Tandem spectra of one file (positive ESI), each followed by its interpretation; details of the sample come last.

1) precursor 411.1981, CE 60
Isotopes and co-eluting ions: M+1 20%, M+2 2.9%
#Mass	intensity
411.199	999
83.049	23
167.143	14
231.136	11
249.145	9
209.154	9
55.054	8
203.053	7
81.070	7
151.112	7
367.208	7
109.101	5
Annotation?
Mass differences fit CO2 to 367.208, C6H10O5 to 249.145, C6H12O6 to 231.136. Candidate ion formulas, none certain: C19H32NaO8+, score 0.68. If right, neutral C19H32O8, [M+Na]+. Under C19H32NaO8+: main product ions: 367.208 C18H32NaO6+, 249.145 C13H22NaO3+, 231.136 C13H20NaO2+, 209.154 C13H21O2+, 203.053 C6H12NaO6+, 167.143 C11H19O+, 151.112 C10H15O+, 109.101 C8H13+, 83.049 C5H7O+, 81.070 C6H9+, 55.054 C4H7+. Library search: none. Elutes at 6.4 min.

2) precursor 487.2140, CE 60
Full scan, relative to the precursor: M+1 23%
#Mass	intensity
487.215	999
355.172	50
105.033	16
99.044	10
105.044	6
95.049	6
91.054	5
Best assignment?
Likely formula C21H36O11 ([M+Na]+, ion C21H36NaO11+). Elutes at 6.5 min.
Peak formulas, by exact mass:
- 487.215: C21H36NaO11+ (precursor)
- 355.172: C16H28NaO7+
- 105.033: C7H5O+
- 99.044: C5H7O2+
- 95.049: C6H7O+
- 91.054: C7H7+

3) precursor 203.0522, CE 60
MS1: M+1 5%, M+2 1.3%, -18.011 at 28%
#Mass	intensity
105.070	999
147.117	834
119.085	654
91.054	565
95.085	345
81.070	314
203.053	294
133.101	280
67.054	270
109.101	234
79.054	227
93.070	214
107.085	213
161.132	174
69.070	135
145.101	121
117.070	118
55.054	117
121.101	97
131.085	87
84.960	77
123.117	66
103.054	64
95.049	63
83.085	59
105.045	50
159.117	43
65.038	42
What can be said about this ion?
Ion formula probably C6H12NaO6+. Possibly formed in the source. Some main peaks are unassigned, so the spectrum may be mixed. Elutes at 6.5 min.

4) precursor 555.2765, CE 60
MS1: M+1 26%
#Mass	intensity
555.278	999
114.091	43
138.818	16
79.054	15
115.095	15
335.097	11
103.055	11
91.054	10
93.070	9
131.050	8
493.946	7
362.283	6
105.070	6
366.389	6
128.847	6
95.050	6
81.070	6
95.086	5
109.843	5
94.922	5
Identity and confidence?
Composition C26H44NaO11+; not identified further. This scan alone may not settle the call. Elutes at 6.5 min.

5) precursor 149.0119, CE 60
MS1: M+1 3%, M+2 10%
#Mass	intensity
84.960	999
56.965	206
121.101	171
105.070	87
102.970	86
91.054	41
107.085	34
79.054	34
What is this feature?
Probably not a sample metabolite as such: calcium adduct ion, CaC3H9O4+. Elutes at 6.7 min.

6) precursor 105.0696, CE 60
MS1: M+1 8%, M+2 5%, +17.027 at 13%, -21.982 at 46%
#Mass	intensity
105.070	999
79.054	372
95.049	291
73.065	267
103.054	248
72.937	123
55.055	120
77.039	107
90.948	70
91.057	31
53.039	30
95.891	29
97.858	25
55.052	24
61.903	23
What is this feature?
Composition C8H9+; not identified further. Elutes at 6.7 min.

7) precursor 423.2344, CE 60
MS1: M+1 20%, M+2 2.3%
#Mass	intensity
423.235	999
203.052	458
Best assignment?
Likely formula C21H36O7 ([M+Na]+, ion C21H36NaO7+). This scan alone may not settle the call. Elutes at 6.7 min.
Peak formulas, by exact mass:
- 423.235: C21H36NaO7+ (precursor)
- 203.052: C6H12NaO6+

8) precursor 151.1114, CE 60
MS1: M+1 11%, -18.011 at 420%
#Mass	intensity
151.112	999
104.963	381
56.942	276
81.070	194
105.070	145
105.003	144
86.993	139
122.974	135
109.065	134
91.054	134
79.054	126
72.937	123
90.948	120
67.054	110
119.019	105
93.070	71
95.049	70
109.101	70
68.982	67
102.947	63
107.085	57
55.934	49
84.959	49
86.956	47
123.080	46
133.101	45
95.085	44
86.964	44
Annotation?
Composition C10H15O+; not identified further. Elutes at 6.7 min.

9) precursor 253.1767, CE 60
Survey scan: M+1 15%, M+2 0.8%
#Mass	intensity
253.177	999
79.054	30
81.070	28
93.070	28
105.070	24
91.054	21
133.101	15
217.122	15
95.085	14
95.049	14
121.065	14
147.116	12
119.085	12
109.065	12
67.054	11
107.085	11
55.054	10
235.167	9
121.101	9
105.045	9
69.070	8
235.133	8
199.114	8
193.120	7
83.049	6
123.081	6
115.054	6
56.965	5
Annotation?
Mass differences fit H2O to 235.167. Low-mass fragments fit 69.070 C5H9+, 55.054 C4H7+. Formula: undetermined. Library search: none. Elutes at 6.8 min.

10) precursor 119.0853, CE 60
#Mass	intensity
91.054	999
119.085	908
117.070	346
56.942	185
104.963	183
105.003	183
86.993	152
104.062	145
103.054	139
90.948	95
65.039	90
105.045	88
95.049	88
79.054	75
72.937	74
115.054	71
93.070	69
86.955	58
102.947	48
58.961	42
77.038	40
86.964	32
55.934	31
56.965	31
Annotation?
Ion formula probably C9H11+. The spectrum may be mixed. Elutes at 6.8 min.
Peak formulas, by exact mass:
- 119.085: C9H11+ (precursor)
- 104.062: C8H8+•
- 103.054: C8H7+ loss of CH4
- 93.070: C7H9+ loss of C2H2
- 91.054: C7H7+ loss of C2H4
- 79.054: C6H7+ loss of C3H4
- 65.039: C5H5+ loss of C4H6

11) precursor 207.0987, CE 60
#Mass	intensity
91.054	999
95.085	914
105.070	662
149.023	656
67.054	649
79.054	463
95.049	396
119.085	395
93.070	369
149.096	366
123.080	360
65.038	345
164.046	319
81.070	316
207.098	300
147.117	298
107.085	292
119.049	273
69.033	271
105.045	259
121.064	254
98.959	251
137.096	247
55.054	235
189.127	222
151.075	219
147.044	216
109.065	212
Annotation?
Low-mass fragments fit 151.075 C9H11O2+, 137.096 C9H13O+, 123.080 C8H11O+, 109.065 C7H9O+, 107.085 C8H11+, 95.085 C7H11+, 95.049 C6H7O+, 93.070 C7H9+, 81.070 C6H9+, 79.054 C6H7+, 69.033 C4H5O+, 67.054 C5H7+, 65.038 C5H5+, 55.054 C4H7+. Candidate ion formulas, none certain: C10H16NaO3+, score 0.18. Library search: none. The spectrum may be mixed. Elutes at 6.9 min.

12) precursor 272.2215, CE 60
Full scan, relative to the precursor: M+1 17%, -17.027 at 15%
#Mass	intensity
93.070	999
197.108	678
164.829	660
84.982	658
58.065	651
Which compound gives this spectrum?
Ion formula probably C15H30NO3+. Some main peaks are unassigned, so the spectrum may be mixed. Elutes at 6.9 min.

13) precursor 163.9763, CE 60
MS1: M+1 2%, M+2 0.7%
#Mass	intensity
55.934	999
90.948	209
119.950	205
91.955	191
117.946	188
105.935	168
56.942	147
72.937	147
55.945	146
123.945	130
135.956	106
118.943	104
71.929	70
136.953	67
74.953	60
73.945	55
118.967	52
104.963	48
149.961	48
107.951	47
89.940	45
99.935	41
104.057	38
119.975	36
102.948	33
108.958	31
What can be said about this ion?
Reads as inorganic or metal-containing ion. Elutes at 7.0 min.

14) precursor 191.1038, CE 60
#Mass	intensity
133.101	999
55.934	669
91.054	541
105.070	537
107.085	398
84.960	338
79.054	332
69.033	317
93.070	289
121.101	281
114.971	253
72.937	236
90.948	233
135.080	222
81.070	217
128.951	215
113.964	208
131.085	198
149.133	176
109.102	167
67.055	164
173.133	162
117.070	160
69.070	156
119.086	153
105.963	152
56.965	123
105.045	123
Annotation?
Ion formula probably C10H16NaO2+. Another ion of the same compound would help confirm this. The spectrum may be mixed. Elutes at 7.1 min.
Peak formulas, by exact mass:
- 135.080: C9H11O+ loss of CH5NaO
- 133.101: C10H13+ loss of H3NaO2
- 131.085: C10H11+ loss of H5NaO2
- 121.101: C9H13+ loss of CH3NaO2
- 119.086: C9H11+ loss of CH5NaO2
- 117.070: C9H9+ loss of CH7NaO2
- 109.102: C8H13+ loss of C2H3NaO2
- 107.085: C8H11+ loss of C2H5NaO2
- 105.070: C8H9+ loss of C2H7NaO2
- 93.070: C7H9+ loss of C3H7NaO2
- 91.054: C7H7+
- 81.070: C6H9+
- 79.054: C6H7+
- 69.070: C5H9+
- 69.033: C4H5O+
- 67.055: C5H7+

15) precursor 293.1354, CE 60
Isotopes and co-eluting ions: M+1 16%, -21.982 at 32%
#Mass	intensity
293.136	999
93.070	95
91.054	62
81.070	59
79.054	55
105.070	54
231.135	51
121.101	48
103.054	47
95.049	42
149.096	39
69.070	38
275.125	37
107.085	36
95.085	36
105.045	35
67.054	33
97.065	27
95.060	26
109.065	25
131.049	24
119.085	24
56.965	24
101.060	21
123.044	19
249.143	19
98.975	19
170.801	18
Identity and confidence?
Mass differences fit H2O to 275.125. Low-mass fragments fit 149.096 C10H13O+, 123.044 C7H7O2+, 121.101 C9H13+, 119.085 C9H11+, 109.065 C7H9O+, 107.085 C8H11+, 105.070 C8H9+, 105.045 C6H5N2+, 103.054 C8H7+, 101.060 C5H9O2+, 97.065 C6H9O+, 95.085 C7H11+, 95.060 C5H7N2+, 95.049 C6H7O+, 93.070 C7H9+, 91.054 C7H7+, 81.070 C6H9+, 79.054 C6H7+, 69.070 C5H9+, 67.054 C5H7+. Candidate ion formulas, none certain: C14H22NaO5+, score 0.16. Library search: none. Elutes at 7.2 min.

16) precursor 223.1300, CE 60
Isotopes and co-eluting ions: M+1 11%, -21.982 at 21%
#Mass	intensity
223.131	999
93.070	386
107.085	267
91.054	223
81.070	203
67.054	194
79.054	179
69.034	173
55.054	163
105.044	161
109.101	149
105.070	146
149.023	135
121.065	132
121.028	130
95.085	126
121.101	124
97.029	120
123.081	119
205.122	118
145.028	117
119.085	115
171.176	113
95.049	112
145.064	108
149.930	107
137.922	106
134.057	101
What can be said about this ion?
Ion formula probably C11H20NaO3+. This spectrum alone may not be enough to confirm it. Elutes at 7.3 min.
Peak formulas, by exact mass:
- 223.131: C11H20NaO3+ (precursor)
- 123.081: C8H11O+
- 121.101: C9H13+
- 121.065: C8H9O+
- 119.085: C9H11+
- 109.101: C8H13+
- 107.085: C8H11+
- 105.070: C8H9+
- 97.029: C5H5O2+
- 95.085: C7H11+
- 95.049: C6H7O+
- 93.070: C7H9+
- 91.054: C7H7+
- 81.070: C6H9+
- 79.054: C6H7+
- 69.034: C4H5O+
- 67.054: C5H7+
- 55.054: C4H7+

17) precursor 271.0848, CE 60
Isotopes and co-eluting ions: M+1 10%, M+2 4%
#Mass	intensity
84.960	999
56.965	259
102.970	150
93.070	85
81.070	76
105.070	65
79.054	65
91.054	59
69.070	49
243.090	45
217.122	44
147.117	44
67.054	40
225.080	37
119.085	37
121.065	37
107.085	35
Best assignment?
Low-mass fragments fit 105.070 C8H9+, 93.070 C7H9+, 91.054 C7H7+, 81.070 C6H9+, 79.054 C6H7+. Formula: undetermined. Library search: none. Elutes at 7.3 min.

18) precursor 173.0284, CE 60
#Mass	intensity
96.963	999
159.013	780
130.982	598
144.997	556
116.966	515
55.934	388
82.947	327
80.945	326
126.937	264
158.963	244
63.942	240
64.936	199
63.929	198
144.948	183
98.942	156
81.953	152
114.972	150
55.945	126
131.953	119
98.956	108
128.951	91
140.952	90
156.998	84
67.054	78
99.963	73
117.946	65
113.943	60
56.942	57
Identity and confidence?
Reads as inorganic or metal-containing ion. The spectrum may be mixed. Elutes at 7.3 min.

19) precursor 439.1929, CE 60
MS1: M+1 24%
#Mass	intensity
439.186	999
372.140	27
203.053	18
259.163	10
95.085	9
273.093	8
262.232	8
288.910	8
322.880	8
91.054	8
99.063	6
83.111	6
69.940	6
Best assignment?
Low-mass fragments fit 95.085 C7H11+, 91.054 C7H7+. Formula: undetermined. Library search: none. Elutes at 7.4 min.

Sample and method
Instrument: Thermo Q Exactive Orbitrap
Method: positive mode
Run type: pooled QC
This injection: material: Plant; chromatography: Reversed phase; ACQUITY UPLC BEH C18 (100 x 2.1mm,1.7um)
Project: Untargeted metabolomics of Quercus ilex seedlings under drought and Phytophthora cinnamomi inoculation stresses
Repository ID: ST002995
